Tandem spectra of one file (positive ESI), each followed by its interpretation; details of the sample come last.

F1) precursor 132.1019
86.0968 1.000 C5H12N+ loss of CH2O2
87.0572 0.027
87.1013 0.063
104.0444 0.041
106.0347 0.031
113.0187 0.046
113.9649 0.036
114.0506 0.035
116.0685 0.032
117.0554 0.029
132.1031 0.337 precursor
-> Ion C6H14NO2+, likely [M+H]+ of C6H13NO2; structure open. Likely class: Carboxylic acids and derivatives. A better scan would help confirm this. (p = 0.93). Eluted at 0.9 min.
Structure candidates for C6H13NO2 [M+H]+, most likely first: Leucine, CC(C)CC(N)C(=O)O 45%; 2-(propylamino)propanoic acid, CCCNC(C)C(=O)O 4%; 2-(propan-2-ylamino)propanoic acid, CC(C)NC(C)C(=O)O 3%; other 48%

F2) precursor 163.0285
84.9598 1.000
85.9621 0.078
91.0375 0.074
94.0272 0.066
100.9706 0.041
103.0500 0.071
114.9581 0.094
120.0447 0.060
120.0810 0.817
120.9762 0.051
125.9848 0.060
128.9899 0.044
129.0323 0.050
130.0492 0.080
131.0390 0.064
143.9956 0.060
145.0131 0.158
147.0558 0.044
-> Likely inorganic or metal-containing ion. A better scan would help confirm this. (p = 0.78). Eluted at 1.1 min.

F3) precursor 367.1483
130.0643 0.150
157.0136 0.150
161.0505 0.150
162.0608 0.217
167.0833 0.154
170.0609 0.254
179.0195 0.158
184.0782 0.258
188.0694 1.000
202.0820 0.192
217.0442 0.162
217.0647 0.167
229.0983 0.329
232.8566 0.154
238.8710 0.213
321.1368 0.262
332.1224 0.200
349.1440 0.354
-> Tentative composition C17H23N2O7+. A better scan would help confirm this. Eluted at 1.1 min.

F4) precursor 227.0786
84.0850 0.081
102.9722 0.078
120.0801 0.939 C8H10N+
121.0835 0.110
141.9782 0.067
142.0831 0.112
142.1080 0.065
144.9478 0.085
153.0531 0.074
158.9933 0.072
159.9675 0.067
163.9349 0.069
166.0858 1.000
191.0217 0.085
206.9162 0.074
209.0874 0.067
209.1553 0.072
227.0806 0.177 precursor
-> Tentative composition C11H12N2NaO2+. This ion alone may not settle the call. (p = 0.80). Eluted at 1.2 min.

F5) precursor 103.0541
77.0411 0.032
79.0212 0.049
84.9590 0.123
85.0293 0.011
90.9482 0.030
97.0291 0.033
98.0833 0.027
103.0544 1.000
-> Tentative composition C8H7+. Possibly formed in the source. Eluted at 1.2 min.

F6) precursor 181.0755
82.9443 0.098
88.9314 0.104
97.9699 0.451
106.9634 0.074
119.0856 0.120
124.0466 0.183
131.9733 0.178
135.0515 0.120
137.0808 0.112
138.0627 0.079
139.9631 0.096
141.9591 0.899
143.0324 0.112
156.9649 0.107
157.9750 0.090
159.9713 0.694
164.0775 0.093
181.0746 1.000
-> No confident formula. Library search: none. Eluted at 1.2 min.

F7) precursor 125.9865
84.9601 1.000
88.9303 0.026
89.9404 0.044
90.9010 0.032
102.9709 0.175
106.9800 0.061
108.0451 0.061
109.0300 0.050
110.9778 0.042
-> Reads as calcium adduct ion (CaC3H4NO2+). (p = 0.65). Eluted at 1.3 min.

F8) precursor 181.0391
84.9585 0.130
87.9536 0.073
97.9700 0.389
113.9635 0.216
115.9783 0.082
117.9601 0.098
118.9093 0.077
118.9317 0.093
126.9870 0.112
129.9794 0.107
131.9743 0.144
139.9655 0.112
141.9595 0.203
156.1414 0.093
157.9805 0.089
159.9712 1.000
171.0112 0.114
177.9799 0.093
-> Likely inorganic or metal-containing ion. (p = 0.65). Eluted at 1.3 min.

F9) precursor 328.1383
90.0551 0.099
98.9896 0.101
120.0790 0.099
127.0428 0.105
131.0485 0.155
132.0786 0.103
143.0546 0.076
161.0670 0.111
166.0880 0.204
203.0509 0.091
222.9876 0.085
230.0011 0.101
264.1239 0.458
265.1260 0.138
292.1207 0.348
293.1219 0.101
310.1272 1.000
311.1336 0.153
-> Ion C15H22NO7+, likely [M+H]+ of C15H21NO7; structure open. Eluted at 1.4 min.

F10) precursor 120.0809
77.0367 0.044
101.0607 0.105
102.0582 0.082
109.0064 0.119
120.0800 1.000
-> Tentative composition C8H10N+. Eluted at 1.4 min.

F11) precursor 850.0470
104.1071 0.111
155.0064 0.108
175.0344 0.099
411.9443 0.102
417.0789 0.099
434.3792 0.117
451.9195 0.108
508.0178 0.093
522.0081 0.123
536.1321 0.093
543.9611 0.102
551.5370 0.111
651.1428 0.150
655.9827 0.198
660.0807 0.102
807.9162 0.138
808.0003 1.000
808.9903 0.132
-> Losses from the precursor: C3H6 to 808.0003. Fragments with one fitting formula: 104.1071 C5H14NO+. No confident formula. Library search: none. Eluted at 1.4 min.

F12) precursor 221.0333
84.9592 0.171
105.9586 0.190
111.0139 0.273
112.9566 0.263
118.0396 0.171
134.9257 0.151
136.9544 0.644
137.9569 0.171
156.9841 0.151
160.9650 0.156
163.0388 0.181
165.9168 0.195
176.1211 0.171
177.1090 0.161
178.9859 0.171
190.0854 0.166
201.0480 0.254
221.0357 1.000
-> Losses from the precursor: C3H6 to 178.9859. Fragments with one fitting formula: 118.0396 C6H4N3+. No confident formula. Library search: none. Eluted at 1.5 min.

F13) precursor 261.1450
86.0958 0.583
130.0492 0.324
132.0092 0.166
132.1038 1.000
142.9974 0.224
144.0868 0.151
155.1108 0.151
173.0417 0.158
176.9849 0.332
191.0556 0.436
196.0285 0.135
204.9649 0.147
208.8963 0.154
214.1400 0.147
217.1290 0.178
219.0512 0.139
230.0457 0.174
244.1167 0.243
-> Fragments with one fitting formula: 130.0492 C5H8NO3+, 86.0958 C5H12N+. Often a marker: 86.0958 (leucine or isoleucine immonium); isomers are possible. No confident formula. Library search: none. Eluted at 1.8 min.

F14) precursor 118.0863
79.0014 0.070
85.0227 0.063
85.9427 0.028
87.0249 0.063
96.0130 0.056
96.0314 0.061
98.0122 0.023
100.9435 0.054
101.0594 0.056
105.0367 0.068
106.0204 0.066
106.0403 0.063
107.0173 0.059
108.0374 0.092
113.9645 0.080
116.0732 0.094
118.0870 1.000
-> Ion formula C5H12NO2+; adduct and structure open. Eluted at 1.8 min.

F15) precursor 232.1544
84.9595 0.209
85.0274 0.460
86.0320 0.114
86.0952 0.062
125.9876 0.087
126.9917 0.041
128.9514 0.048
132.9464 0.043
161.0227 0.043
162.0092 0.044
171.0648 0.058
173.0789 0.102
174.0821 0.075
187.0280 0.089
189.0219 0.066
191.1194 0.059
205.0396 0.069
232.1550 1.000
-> Tentative composition C11H22NO4+. Eluted at 1.8 min.

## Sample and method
Sample origin: Homo sapiens
Mass spectrometer: maXis 4G
Preparation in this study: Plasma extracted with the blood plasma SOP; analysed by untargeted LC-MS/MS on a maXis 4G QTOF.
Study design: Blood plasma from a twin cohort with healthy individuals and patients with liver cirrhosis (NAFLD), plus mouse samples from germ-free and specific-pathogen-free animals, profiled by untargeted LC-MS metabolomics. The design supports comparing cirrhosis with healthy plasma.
Material: blood plasma
Clinical group: healthy
Study: Nobel twin study blood plasma
